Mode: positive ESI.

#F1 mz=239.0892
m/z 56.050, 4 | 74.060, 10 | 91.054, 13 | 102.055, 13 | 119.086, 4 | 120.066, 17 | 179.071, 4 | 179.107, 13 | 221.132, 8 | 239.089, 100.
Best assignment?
Ion formula C10H16NaO5+; adduct and structure open. Another ion of the same compound would help confirm this. RT = 2.1 min

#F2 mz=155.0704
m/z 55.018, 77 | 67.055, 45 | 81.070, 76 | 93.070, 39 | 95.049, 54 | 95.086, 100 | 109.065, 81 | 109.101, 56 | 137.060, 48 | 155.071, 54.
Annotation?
Precursor loses H2O to 137.060, CH2O2 to 109.065, C2H4O2 to 95.049, C2H2O3 to 81.070. By mass alone: 109.065 C7H9O+, 95.086 C7H11+, 95.049 C6H7O+, 93.070 C7H9+, 81.070 C6H9+, 67.055 C5H7+, 55.018 C3H3O+. RT = 2.2 min

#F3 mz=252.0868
m/z 105.034, 8 [C7H5O+] | 117.034, 3 | 120.081, 11 [C8H10N+] | 136.076, 4 [C8H10NO+] | 145.029, 30 [C9H5O2+] | 148.076, 9 [C9H10NO+] | 165.103, 4 | 177.055, 100 [C10H9O3+ loss of C2H5NO2] | 178.058, 3 | 234.112, 4.
Which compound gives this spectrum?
[M+H]+ of C12H13NO5; a weak lead is N-feruloylglycine, COc1cc(C=CC(=O)NCC(=O)O)ccc1O or something close to it. RT = 2.2 min.
Possible structures for C12H13NO5 [M+H]+ (probability): N-feruloylglycine, COc1cc(C=CC(=O)NCC(=O)O)ccc1O: 0.41; COc1cc(C=CC(=O)O)ccc1OC(=O)CN (in silico): 0.04; other: 0.55

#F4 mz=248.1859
m/z 60.045, 91 [C2H6NO+] | 84.045, 63 [C4H6NO+] | 91.054, 83 [C7H7+] | 129.066, 49 | 130.050, 30 [C5H8NO3+] | 136.076, 37 [C8H10NO+] | 194.154, 45 [C12H20NO+ loss of 3 H2O] | 212.165, 39 [C12H22NO2+ loss of 2 H2O] | 230.175, 68 [C12H24NO3+ loss of H2O] | 248.186, 100 [precursor].
What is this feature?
A weak lead: SPB 12:1;O4, C12H25NO4, [M+H]+. RT = 2.2 min

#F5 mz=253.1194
m/z 116.071, 28 [C5H10NO2+] | 120.081, 100 [C8H10N+] | 145.029, 21 [C9H5O2+] | 147.092, 28 [C9H11N2+] | 148.076, 81 [C9H10NO+] | 165.103, 41 [C9H13N2O+ loss of C3H4O3] | 177.055, 59 [C10H9O3+ loss of C2H8N2O] | 183.113, 29 [C9H15N2O2+ loss of C3H2O2] | 207.113, 22 [C11H15N2O2+ loss of CH2O2] | 225.124, 23 [C11H17N2O3+ loss of CO].
Best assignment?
Likely formula C12H16N2O4 ([M+H]+, ion C12H17N2O4+). Likely class: Carboxylic acids and derivatives. RT = 2.2 min.
Possible structures for C12H16N2O4 [M+H]+ (probability): CC(=O)NC(CCCn1cccc1C=O)C(=O)O (in silico): 0.17; other: 0.83

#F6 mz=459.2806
m/z 87.044, 9 [C4H7O2+] | 89.060, 100 [C4H9O2+] | 103.039, 22 [C4H7O3+] | 107.070, 3 | 131.071, 3 | 133.086, 53 [C6H13O3+] | 147.065, 2 | 177.112, 10 [C8H17O4+] | 231.139, 3 | 447.347, 3.
What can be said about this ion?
[M+H]+ of C20H42O11, probably decaethylene glycol, OCCOCCOCCOCCOCCOCCOCCOCCOCCOCCO. Likely class: Organooxygen compounds. RT = 2.2 min.
Possible structures for C20H42O11 [M+H]+ (probability): decaethylene glycol, OCCOCCOCCOCCOCCOCCOCCOCCOCCOCCO: 0.78; other: 0.22

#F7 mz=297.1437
m/z 85.029, 56 [C4H5O2+] | 134.097, 100 [C9H12N+] | 150.092, 55 [C9H12NO+] | 192.102, 99 [C11H14NO2+] | 197.129, 28 [C10H17N2O2+] | 239.139, 42 [C12H19N2O3+ loss of C2H2O2] | 251.140, 16 [C13H19N2O3+ loss of CH2O2] | 255.134, 59 [C12H19N2O4+ loss of C2H2O] | 279.134, 22 [C14H19N2O4+ loss of H2O] | 297.146, 20 [precursor].
Identity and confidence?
Likely formula C14H20N2O5 ([M+H]+, ion C14H21N2O5+). Likely class: Carboxylic acids and derivatives. RT = 2.2 min

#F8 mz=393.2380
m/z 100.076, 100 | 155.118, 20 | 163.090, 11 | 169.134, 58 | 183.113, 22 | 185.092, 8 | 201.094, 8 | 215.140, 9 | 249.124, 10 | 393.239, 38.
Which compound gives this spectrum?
By mass alone: 169.134 C9H17N2O+, 155.118 C8H15N2O+, 100.076 C5H10NO+. Ranked ion formulas (unconfirmed): C21H33N2O5+ 0.40. RT = 2.3 min

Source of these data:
Species: Homo sapiens
Acquired on: Q Exactive
Sample metadata: material: urine; method: C18 positive ESI, Q Exactive; extract: methanol; clinical group: healthy
Data set: Amerindians UrbanizationGradient
